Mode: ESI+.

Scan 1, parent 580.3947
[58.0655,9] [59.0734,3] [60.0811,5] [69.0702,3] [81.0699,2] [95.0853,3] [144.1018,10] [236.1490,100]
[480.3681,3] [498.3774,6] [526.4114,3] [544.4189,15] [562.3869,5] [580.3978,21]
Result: Tentative composition C27H60NNaO8P+. This ion alone may not settle the call. Estimated probability 0.72. Retention time: 6.8 min.
Peaks:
- m/z 58.0655 C3H8N+
- m/z 60.0811 C3H10N+
- m/z 144.1018 C7H14NO2+
- m/z 236.1490 C10H22NO5+
- m/z 580.3978 precursor

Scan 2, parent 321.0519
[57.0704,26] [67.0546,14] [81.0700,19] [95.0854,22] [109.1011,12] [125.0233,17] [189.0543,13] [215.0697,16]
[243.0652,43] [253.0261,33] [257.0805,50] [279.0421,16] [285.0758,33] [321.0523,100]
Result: C16H14ClO5+; most likely C16H13ClO5 as [M+H]+. No structure assigned. Estimated probability 0.75. Retention time: 6.8 min.
Peaks:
- m/z 57.0704 C4H9+
- m/z 67.0546 C5H7+
- m/z 81.0700 C6H9+
- m/z 125.0233 C6H5O3+ (loss of C10H9ClO2)
- m/z 189.0543 C11H9O3+ (loss of C5H5ClO2)
- m/z 215.0697 C13H11O3+ (loss of C3H3ClO2)
- m/z 243.0652 C14H11O4+ (loss of C2H3ClO)
- m/z 253.0261 C12H10ClO4+ (loss of C4H4O)
- m/z 257.0805 C15H13O4+ (loss of CHClO)
- m/z 279.0421 C14H12ClO4+ (loss of C2H2O)
- m/z 285.0758 C16H13O5+ (loss of HCl)
- m/z 321.0523 precursor

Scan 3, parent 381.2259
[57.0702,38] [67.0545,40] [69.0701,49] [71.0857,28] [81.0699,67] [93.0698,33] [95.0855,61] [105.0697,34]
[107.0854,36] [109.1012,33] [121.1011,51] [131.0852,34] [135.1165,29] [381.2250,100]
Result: Tentative composition C19H34NaO6+. This ion alone may not settle the call. Estimated probability 0.59. Retention time: 6.8 min.
Peaks:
- m/z 57.0702 C4H9+
- m/z 67.0545 C5H7+
- m/z 69.0701 C5H9+
- m/z 71.0857 C5H11+
- m/z 81.0699 C6H9+
- m/z 93.0698 C7H9+
- m/z 95.0855 C7H11+
- m/z 105.0697 C8H9+
- m/z 107.0854 C8H11+
- m/z 109.1012 C8H13+
- m/z 381.2250 precursor

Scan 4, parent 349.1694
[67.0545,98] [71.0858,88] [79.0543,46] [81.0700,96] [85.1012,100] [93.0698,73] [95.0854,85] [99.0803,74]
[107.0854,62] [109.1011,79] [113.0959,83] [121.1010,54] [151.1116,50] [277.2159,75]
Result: Ranked ion formulas (unconfirmed): C17H25N4O2S+ (score 0.11, explains 90%). By mass alone: 151.1116 C10H15O+, 113.0959 C7H13O+, 109.1011 C8H13+, 107.0854 C8H11+, 99.0803 C6H11O+, 95.0854 C7H11+, 93.0698 C7H9+, 85.1012 C6H13+, 81.0700 C6H9+, 79.0543 C6H7+, 71.0858 C5H11+, 67.0545 C5H7+. Retention time: 6.8 min.

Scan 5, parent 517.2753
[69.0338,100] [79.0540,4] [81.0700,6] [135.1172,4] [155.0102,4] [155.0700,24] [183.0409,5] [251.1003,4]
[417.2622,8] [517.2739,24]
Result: By mass alone: 155.0700 C8H11O3+, 81.0700 C6H9+, 69.0338 C4H5O+. Retention time: 6.8 min.

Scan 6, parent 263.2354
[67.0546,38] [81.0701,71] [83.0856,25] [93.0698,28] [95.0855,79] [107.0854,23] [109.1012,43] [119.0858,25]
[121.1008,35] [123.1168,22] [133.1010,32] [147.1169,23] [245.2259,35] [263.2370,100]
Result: Mass differences fit H2O to 245.2259. By mass alone: 119.0858 C9H11+, 109.1012 C8H13+, 107.0854 C8H11+, 95.0855 C7H11+, 93.0698 C7H9+, 83.0856 C6H11+, 81.0701 C6H9+, 67.0546 C5H7+. Retention time: 6.9 min.

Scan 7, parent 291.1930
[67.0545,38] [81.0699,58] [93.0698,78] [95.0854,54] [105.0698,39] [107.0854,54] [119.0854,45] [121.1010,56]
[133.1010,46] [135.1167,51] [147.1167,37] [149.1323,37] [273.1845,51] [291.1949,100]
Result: Ranked ion formulas (unconfirmed): C16H28NaO3+ (score 0.23, explains 86%). By mass alone: 149.1323 C11H17+, 107.0854 C8H11+, 95.0854 C7H11+, 93.0698 C7H9+, 81.0699 C6H9+, 67.0545 C5H7+. Retention time: 6.8 min.

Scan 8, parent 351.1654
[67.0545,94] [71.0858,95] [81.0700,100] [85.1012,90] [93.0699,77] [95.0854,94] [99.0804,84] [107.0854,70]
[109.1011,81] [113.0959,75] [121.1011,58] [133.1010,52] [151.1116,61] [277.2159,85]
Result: Ranked ion formulas (unconfirmed): C15H27O9+ (score 0.62, explains 94%). Top candidate: [M+H]+ of C15H26O9. Assuming C15H27O9+: assigned ions: 151.1116 C10H15O+, 113.0959 C7H13O+, 109.1011 C8H13+, 107.0854 C8H11+, 99.0804 C6H11O+, 95.0854 C7H11+, 93.0699 C7H9+, 85.1012 C6H13+, 81.0700 C6H9+, 71.0858 C5H11+, 67.0545 C5H7+. Retention time: 6.8 min.

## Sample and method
Source given for the study: environmental samples
Acquired on: Q Exactive
Method: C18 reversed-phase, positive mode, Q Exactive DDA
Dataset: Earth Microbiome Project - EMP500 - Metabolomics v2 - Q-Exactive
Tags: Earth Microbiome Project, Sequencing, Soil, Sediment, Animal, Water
